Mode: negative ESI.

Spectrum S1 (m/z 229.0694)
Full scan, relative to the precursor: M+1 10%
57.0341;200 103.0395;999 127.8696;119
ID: Not annotated. tR 2.6 min. CE 35.

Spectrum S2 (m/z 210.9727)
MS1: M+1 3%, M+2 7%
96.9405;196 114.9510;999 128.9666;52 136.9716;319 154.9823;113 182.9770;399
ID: Reads as inorganic or metal-containing ion. tR 2.6 min. CE 35.

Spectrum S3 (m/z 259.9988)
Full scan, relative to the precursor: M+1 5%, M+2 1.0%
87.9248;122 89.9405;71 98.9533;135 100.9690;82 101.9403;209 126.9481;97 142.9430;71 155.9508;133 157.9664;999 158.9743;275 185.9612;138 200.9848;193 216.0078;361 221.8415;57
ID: Reads as inorganic or metal-containing ion. tR 2.6 min. CE 35.

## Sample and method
Organism: Homo sapiens
MS platform: Thermo Orbitrap Fusion Lumos Tribrid
Study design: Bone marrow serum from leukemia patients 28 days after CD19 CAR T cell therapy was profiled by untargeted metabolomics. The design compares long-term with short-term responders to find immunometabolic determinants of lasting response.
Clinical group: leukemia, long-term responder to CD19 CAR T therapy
Method: reversed-phase negative
Time: day 28 after CAR T infusion
Treatment: CD19 CAR T cell therapy
Material: bone marrow serum
Data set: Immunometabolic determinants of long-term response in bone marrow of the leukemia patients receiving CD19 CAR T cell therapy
